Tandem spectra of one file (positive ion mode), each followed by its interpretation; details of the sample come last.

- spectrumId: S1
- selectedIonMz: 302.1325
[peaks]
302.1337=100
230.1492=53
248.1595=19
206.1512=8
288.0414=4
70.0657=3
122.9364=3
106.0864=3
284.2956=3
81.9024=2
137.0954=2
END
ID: By mass alone: 106.0864 C4H12NO2+, 70.0657 C4H8N+. No confident formula. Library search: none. Eluted at 763 s.

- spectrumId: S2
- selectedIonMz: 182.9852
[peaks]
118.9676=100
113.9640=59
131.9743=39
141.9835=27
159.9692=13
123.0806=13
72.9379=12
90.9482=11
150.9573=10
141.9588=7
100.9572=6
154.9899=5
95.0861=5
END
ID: Likely inorganic or metal-containing ion. Eluted at 768 s.

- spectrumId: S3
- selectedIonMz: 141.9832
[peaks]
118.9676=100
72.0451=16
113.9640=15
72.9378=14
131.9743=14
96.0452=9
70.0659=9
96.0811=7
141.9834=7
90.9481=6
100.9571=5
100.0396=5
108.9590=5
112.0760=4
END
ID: Likely chromium adduct ion: CrC2H6N2O2+. Eluted at 771 s.

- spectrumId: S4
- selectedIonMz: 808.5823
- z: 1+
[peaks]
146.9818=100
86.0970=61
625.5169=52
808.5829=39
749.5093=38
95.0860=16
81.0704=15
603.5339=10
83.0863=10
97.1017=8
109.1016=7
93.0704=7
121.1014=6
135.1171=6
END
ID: Likely formula C44H84NO8P ([M+Na]+, ion C44H84NNaO8P+). Class: Glycerophospholipids. Eluted at 772 s.
Peak formulas, by exact mass: 81.0704: C6H9+; 83.0863: C6H11+; 86.0970: C5H12N+; 93.0704: C7H9+; 95.0860: C7H11+; 97.1017: C7H13+; 109.1016: C8H13+; 121.1014: C9H13+; 135.1171: C10H15+; 146.9818: C2H5NaO4P+; 603.5339: C37H72NaO4+; 749.5093: C41H75NaO8P+ loss of C3H9N; 808.5829: C44H84NNaO8P+ precursor

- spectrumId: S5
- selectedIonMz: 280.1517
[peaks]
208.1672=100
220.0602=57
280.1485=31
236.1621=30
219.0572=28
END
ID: Likely formula C13H23NO4 ([M+Na]+, ion C13H23NNaO4+). Class: Carboxylic acids and derivatives. Another ion of the same compound would help confirm this. Eluted at 775 s.
Peak formulas, by exact mass: 208.1672: C11H23NNaO+ loss of C2O3; 236.1621: C12H23NNaO2+ loss of CO2

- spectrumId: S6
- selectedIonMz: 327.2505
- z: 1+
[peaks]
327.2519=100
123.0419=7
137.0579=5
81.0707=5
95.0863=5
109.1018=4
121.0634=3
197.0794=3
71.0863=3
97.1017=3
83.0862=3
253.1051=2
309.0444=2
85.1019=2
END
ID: By mass alone: 109.1018 C8H13+, 97.1017 C7H13+, 83.0862 C6H11+. No confident formula. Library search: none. Eluted at 777 s.

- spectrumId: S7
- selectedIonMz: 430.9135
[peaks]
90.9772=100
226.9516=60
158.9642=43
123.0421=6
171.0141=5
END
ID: Likely salt cluster ion: C6H6O12Na7+. Eluted at 777 s.

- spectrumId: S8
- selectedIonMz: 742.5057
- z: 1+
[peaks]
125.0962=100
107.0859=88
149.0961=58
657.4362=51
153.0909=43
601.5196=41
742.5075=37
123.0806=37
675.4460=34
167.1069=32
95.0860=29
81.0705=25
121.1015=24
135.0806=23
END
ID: By mass alone: 149.0961 C10H13O+, 135.0806 C9H11O+, 125.0962 C8H13O+, 123.0806 C8H11O+, 121.1015 C9H13+, 107.0859 C8H11+, 95.0860 C7H11+, 81.0705 C6H9+. No confident formula. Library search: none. Eluted at 779 s.

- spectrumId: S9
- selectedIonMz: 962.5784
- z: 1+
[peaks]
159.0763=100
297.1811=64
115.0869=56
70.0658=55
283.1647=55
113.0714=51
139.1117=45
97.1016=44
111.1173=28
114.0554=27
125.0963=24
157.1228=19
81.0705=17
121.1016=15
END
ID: By mass alone: 159.0763 C6H11N2O3+, 157.1228 C9H17O2+, 139.1117 C9H15O+, 125.0963 C8H13O+, 121.1016 C9H13+, 115.0869 C5H11N2O+, 114.0554 C5H8NO2+, 113.0714 C5H9N2O+, 111.1173 C8H15+, 97.1016 C7H13+, 81.0705 C6H9+. No confident formula. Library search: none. Eluted at 780 s.

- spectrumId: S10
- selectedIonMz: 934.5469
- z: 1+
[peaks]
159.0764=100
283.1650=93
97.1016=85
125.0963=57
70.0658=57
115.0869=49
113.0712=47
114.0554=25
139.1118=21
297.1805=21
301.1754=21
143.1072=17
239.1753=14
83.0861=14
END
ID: By mass alone: 159.0764 C6H11N2O3+, 143.1072 C8H15O2+, 139.1118 C9H15O+, 125.0963 C8H13O+, 115.0869 C5H11N2O+, 114.0554 C5H8NO2+, 113.0712 C5H9N2O+, 97.1016 C7H13+, 83.0861 C6H11+. No confident formula. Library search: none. Eluted at 780 s.

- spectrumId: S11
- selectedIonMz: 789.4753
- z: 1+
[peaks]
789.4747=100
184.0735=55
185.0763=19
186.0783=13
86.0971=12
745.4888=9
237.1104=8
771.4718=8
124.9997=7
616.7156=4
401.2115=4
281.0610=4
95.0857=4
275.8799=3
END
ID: Mass differences fit CO2 to 745.4888. By mass alone: 95.0857 C7H11+, 86.0971 C5H12N+. No confident formula. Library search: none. Eluted at 784 s.

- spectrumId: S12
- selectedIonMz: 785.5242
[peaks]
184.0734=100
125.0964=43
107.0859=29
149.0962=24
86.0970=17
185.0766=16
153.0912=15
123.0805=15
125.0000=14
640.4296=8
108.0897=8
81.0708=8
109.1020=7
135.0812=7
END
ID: By mass alone: 149.0962 C10H13O+, 135.0812 C9H11O+, 125.0964 C8H13O+, 123.0805 C8H11O+, 107.0859 C8H11+, 86.0970 C5H12N+. No confident formula. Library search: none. Eluted at 786 s.

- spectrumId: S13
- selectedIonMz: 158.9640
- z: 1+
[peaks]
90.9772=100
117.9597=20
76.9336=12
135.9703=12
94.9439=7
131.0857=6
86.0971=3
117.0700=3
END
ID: Likely inorganic or metal-containing ion. Eluted at 787 s.

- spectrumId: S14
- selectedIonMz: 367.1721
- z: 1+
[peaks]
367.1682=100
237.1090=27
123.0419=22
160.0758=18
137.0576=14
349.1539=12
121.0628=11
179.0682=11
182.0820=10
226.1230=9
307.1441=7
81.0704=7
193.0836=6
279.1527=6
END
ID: By mass alone: 81.0704 C6H9+. No confident formula. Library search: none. Eluted at 788 s.

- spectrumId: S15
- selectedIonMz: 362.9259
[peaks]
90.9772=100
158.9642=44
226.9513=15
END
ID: Likely salt cluster ion: C5H5O10Na6+. Eluted at 788 s.

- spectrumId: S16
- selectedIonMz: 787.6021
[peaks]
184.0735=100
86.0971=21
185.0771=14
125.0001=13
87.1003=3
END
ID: Tentative composition C44H85NO8P+. The selected precursor is its M+1 isotope peak. Eluted at 793 s.

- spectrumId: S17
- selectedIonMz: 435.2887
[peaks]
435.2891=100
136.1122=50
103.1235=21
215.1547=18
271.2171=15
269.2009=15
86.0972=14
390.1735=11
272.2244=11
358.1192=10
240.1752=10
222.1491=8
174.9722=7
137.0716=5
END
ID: By mass alone: 137.0716 C7H9N2O+, 136.1122 C9H14N+, 103.1235 C5H15N2+. No confident formula. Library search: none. Eluted at 794 s.

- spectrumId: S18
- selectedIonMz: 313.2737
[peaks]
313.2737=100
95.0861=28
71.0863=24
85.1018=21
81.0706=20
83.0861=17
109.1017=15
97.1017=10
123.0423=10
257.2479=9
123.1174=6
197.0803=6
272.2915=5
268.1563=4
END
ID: By mass alone: 123.1174 C9H15+, 109.1017 C8H13+, 97.1017 C7H13+, 95.0861 C7H11+, 85.1018 C6H13+, 83.0861 C6H11+. No confident formula. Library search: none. Eluted at 798 s.

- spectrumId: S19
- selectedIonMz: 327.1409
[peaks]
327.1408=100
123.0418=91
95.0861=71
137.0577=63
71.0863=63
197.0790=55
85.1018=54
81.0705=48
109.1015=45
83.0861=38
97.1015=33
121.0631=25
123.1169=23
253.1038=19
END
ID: Tentative composition C14H24NaO7+. The call may need more than this one scan. Eluted at 809 s.
Peak formulas, by exact mass: 71.0863: C5H11+; 81.0705: C6H9+; 83.0861: C6H11+; 85.1018: C6H13+; 95.0861: C7H11+; 97.1015: C7H13+; 109.1015: C8H13+; 121.0631: C6H10NaO+; 123.0418: C5H8NaO2+; 123.1169: C9H15+; 137.0577: C6H10NaO2+; 197.0790: C8H14NaO4+; 327.1408: C14H24NaO7+ precursor

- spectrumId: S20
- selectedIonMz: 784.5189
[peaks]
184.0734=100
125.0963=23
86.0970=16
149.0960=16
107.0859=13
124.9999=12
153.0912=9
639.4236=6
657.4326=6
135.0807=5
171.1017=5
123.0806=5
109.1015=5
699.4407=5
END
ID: By mass alone: 171.1017 C9H15O3+, 153.0912 C9H13O2+, 149.0960 C10H13O+, 135.0807 C9H11O+, 125.0963 C8H13O+, 123.0806 C8H11O+, 109.1015 C8H13+, 107.0859 C8H11+, 86.0970 C5H12N+. No confident formula. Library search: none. Eluted at 811 s.

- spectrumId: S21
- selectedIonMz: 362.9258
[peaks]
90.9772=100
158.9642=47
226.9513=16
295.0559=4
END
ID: Likely salt cluster ion: C5H5O10Na6+. Eluted at 812 s.

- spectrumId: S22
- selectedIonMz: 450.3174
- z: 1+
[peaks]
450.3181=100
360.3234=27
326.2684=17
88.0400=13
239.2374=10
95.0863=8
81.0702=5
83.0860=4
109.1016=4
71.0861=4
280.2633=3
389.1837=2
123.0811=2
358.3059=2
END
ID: By mass alone: 123.0811 C8H11O+, 109.1016 C8H13+, 83.0860 C6H11+, 81.0702 C6H9+, 71.0861 C5H11+. No confident formula. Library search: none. Eluted at 813 s.

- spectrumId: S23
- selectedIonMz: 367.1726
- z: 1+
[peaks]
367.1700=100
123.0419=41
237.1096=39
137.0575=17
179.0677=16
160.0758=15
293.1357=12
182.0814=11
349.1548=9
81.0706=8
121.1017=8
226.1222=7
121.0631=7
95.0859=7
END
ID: By mass alone: 121.1017 C9H13+, 95.0859 C7H11+. Ranked ion formulas (unconfirmed): C17H28NaO7+ (score 0.21, explains 61%). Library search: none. Eluted at 815 s.

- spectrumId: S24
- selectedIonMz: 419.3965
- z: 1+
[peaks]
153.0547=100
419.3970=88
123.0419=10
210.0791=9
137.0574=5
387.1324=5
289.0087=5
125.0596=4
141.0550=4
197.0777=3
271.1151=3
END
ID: Composition C25H52N2NaO+; not identified further. Another ion of the same compound would help confirm this. Eluted at 816 s.

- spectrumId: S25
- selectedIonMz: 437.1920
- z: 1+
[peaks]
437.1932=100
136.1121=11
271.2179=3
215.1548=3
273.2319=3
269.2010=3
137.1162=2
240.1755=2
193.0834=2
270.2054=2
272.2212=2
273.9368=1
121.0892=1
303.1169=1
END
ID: By mass alone: 136.1121 C9H14N+. Ranked ion formulas (unconfirmed): C22H33N2O3S2+ (score 0.10, explains 63%). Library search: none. Eluted at 816 s.

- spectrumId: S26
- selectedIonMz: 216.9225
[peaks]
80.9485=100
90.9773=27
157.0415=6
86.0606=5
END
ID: Likely salt cluster ion: C2H2O4ClNa4+. Eluted at 821 s.

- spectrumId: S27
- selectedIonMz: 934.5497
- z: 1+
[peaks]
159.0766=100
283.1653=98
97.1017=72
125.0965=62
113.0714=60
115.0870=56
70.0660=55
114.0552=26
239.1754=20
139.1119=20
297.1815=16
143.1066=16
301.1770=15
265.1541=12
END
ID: By mass alone: 159.0766 C6H11N2O3+, 143.1066 C8H15O2+, 139.1119 C9H15O+, 125.0965 C8H13O+, 115.0870 C5H11N2O+, 114.0552 C5H8NO2+, 113.0714 C5H9N2O+, 97.1017 C7H13+. No confident formula. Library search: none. Eluted at 822 s.

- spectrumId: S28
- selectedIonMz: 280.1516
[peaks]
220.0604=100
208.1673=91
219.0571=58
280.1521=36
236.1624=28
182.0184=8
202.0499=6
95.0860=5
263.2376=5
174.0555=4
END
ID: Composition C13H23NNaO4+; not identified further. Another ion of the same compound would help confirm this. Eluted at 823 s.

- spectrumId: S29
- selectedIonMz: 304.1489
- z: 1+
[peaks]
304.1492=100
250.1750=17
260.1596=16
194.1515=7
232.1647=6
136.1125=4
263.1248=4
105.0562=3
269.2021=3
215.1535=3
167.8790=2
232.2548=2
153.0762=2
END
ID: Mass differences fit CO2 to 260.1596. By mass alone: 153.0762 C5H13O5+, 136.1125 C9H14N+. No confident formula. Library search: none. Eluted at 824 s.

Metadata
MS platform: Q Exactive
Run type: blank
Title: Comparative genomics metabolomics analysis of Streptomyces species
